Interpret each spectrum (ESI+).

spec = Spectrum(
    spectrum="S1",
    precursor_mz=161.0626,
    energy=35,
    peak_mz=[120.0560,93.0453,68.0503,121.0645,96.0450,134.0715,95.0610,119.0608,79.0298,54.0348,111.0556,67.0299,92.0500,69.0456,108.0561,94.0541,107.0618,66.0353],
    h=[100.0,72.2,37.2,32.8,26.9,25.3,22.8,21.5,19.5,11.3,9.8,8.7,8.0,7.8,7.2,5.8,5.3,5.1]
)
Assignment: No confident match or formula.

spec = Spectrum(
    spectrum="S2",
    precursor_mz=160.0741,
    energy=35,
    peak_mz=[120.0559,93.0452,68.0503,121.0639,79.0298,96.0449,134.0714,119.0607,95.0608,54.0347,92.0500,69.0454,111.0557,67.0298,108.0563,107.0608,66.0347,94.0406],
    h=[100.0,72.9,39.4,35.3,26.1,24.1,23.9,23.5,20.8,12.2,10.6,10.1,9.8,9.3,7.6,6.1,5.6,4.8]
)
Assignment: By mass alone: 120.0559 C6H6N3+, 119.0607 C7H7N2+, 107.0608 C6H7N2+, 95.0608 C5H7N2+.

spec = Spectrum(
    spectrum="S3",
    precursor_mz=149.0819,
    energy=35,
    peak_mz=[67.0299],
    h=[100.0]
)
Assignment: Best ion formula, uncertain: C7H9N4+. Another ion of the same compound would help confirm this.
Peak assignments: 67.0299 = C3H3N2+

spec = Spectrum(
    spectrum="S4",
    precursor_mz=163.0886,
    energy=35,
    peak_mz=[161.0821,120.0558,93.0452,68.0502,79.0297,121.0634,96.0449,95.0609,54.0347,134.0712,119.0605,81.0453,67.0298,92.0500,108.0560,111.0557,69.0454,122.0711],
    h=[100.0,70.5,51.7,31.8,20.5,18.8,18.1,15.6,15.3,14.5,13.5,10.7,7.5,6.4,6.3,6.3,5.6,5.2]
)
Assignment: By mass alone: 119.0605 C7H7N2+, 111.0557 C5H7N2O+.

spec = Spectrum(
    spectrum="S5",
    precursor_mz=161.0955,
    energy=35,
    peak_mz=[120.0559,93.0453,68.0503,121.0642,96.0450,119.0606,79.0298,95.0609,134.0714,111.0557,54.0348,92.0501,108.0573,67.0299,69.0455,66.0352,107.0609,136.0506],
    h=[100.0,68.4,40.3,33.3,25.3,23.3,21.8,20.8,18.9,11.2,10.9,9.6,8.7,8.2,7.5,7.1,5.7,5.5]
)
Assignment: Best ion formula, uncertain: C11H13O+.

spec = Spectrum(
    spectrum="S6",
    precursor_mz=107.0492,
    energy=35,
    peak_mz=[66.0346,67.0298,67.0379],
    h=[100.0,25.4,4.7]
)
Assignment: Best ion formula, uncertain: C7H7O+. Some main peaks are unassigned, so the spectrum may be mixed.

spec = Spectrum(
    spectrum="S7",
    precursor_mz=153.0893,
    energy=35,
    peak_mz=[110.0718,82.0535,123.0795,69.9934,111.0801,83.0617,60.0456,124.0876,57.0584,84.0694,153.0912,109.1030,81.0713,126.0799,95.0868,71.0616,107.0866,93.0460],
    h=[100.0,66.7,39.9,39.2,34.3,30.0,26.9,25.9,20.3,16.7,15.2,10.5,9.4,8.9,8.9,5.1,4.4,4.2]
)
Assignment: Mass differences fit CH2O to 123.0795. By mass alone: 111.0801 C7H11O+.

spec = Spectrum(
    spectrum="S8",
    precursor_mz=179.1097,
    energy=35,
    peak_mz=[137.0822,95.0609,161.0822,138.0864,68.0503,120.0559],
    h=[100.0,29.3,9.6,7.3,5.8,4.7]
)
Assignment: Not annotated.

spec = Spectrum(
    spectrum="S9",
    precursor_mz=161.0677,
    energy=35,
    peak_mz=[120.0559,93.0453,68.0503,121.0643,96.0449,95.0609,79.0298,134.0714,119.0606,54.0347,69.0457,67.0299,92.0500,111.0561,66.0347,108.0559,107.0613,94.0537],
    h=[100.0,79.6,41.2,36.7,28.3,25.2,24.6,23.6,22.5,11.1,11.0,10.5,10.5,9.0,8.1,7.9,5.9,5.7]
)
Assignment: By mass alone: 108.0559 C5H6N3+.

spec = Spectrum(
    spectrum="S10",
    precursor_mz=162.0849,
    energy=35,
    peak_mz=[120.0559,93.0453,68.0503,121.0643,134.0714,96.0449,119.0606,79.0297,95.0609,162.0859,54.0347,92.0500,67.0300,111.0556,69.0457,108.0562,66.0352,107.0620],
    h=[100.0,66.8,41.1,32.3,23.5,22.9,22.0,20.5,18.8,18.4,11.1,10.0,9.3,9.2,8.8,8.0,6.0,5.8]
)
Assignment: Best ion formula, uncertain: C8H9N4+. The selected precursor is its M+1 isotope peak.

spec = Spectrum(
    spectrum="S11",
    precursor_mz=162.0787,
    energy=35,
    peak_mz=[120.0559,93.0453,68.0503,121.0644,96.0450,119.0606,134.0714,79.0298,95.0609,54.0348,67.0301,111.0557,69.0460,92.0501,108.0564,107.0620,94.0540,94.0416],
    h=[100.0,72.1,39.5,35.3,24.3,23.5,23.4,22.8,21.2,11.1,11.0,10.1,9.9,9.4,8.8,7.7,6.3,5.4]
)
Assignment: By mass alone: 134.0714 C7H8N3+, 121.0644 C8H9O+, 120.0559 C6H6N3+, 119.0606 C7H7N2+, 111.0557 C5H7N2O+.

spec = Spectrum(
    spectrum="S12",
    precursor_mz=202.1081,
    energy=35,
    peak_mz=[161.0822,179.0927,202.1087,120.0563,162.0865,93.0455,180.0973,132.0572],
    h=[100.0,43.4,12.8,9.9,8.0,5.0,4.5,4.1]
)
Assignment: Best ion formula, uncertain: C10H12N5+. Another ion of the same compound would help confirm this.
Peak assignments: 202.1087 = C10H12N5+ (precursor) | 161.0822 = C8H9N4+ | 120.0563 = C6H6N3+ | 93.0455 = C5H5N2+

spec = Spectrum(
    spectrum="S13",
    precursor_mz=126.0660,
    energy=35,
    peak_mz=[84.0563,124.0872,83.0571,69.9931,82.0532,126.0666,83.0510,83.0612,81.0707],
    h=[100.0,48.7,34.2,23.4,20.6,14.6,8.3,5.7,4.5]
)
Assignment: Best ion formula, uncertain: C5H8N3O+. This spectrum alone may not be enough to confirm it.
Peak assignments: 126.0666 = C5H8N3O+ (precursor) | 84.0563 = C3H6N3+ | 83.0612 = C4H7N2+

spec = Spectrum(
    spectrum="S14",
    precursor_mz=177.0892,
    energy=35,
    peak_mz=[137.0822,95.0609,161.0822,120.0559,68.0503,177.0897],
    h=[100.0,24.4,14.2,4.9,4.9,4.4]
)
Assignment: Unassigned.

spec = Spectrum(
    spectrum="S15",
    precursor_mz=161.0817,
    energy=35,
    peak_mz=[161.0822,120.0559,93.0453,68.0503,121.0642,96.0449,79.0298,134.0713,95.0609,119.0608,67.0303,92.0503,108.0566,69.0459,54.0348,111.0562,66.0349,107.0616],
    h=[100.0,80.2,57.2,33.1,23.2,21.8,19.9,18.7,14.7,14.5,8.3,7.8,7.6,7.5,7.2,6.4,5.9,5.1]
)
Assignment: Mass differences fit HCN to 134.0713. By mass alone: 134.0713 C7H8N3+, 120.0559 C6H6N3+.

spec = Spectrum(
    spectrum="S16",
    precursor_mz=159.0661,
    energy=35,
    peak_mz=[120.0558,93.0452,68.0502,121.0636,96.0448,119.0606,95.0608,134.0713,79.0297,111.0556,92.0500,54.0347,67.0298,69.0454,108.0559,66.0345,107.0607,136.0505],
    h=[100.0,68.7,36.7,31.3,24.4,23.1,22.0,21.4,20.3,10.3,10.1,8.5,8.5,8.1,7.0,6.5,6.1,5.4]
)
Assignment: Best ion formula, uncertain: C8H7N4+. This spectrum alone may not be enough to confirm it.
Peak assignments: 120.0558 = C6H6N3+ | 119.0606 = C7H7N2+ | 93.0452 = C5H5N2+ | 92.0500 = C6H6N+ | 79.0297 = C4H3N2+ | 67.0298 = C3H3N2+ | 66.0345 = C4H4N+ | 54.0347 = C3H4N+

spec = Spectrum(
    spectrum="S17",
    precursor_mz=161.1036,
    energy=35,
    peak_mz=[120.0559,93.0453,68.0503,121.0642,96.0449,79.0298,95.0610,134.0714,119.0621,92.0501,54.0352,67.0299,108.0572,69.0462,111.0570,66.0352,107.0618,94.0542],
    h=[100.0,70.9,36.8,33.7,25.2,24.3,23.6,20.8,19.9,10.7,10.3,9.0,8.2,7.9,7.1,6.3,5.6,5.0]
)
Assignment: No confident match or formula.

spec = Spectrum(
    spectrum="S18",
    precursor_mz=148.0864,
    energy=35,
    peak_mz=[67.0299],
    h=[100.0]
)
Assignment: Best ion formula, uncertain: C8H10N3+. This spectrum alone may not be enough to confirm it.
Peak assignments: 67.0299 = C3H3N2+
Candidates for C8H9N3 [M+H]+, with the chance of each: 5,7-dimethylimidazo[1,2-a]pyrimidine, Cc1cc(C)n2ccnc2n1 (0.10) | not listed (0.90)

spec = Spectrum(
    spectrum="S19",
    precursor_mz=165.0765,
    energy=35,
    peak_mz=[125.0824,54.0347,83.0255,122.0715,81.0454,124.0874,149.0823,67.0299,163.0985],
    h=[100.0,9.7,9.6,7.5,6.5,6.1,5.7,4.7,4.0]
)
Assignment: By mass alone: 149.0823 C7H9N4+, 125.0824 C5H9N4+, 122.0715 C6H8N3+. Candidate ion formulas, none certain: C7H9N4O+, score 0.15.

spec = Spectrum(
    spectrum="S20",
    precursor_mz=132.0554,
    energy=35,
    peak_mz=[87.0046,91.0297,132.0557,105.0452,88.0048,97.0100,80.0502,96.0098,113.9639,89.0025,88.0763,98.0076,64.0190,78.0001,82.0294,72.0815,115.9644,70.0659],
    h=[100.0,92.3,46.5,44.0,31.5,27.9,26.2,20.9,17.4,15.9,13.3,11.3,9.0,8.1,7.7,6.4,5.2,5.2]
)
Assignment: Best ion formula, uncertain: C7H6N3+. This spectrum alone may not be enough to confirm it.

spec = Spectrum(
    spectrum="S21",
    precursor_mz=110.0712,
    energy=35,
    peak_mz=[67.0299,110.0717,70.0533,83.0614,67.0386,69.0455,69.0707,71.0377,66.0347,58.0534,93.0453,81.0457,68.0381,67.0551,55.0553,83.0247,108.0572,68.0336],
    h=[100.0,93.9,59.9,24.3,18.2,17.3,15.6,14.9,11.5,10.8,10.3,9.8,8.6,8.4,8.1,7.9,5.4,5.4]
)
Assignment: Best ion formula, uncertain: C5H8N3+. Possibly formed in the source.
Peak assignments: 110.0717 = C5H8N3+ (precursor) | 93.0453 = C5H5N2+ | 69.0455 = C3H5N2+ | 67.0299 = C3H3N2+ | 66.0347 = C4H4N+

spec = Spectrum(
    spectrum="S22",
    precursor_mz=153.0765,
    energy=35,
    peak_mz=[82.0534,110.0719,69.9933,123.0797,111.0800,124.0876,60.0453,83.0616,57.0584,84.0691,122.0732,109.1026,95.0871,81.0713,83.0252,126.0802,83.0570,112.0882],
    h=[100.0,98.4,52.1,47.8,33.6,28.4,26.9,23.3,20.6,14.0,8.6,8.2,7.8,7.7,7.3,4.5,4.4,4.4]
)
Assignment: Best ion formula, uncertain: C6H9N4O+. This spectrum alone may not be enough to confirm it.
Peak assignments: 110.0719 = C5H8N3+ | 60.0453 = C2H6NO+

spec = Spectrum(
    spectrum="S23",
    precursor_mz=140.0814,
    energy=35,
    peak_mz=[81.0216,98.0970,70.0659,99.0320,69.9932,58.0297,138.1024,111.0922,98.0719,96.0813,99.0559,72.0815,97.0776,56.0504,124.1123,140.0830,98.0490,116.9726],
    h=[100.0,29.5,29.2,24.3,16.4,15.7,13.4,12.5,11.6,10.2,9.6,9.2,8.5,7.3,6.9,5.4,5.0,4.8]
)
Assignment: Best ion formula, uncertain: C6H10N3O+. This spectrum alone may not be enough to confirm it.
Peak assignments: 140.0830 = C6H10N3O+ (precursor) | 99.0559 = C4H7N2O+ | 98.0719 = C4H8N3+ | 81.0216 = C4H3NO+• | 72.0815 = C4H10N+ | 70.0659 = C4H8N+ | 58.0297 = C2H4NO+ | 56.0504 = C3H6N+

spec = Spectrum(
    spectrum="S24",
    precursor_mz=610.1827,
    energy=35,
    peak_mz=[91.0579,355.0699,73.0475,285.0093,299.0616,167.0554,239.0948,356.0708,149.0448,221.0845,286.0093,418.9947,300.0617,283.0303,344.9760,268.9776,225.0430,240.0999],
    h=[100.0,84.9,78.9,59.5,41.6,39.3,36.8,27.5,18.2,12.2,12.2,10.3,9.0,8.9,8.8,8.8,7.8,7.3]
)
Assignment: Likely siloxane background ion.

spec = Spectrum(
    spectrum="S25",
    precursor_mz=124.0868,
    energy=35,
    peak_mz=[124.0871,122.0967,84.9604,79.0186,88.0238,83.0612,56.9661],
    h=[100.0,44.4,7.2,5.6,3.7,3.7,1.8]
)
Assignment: Best ion formula, uncertain: C6H10N3+.
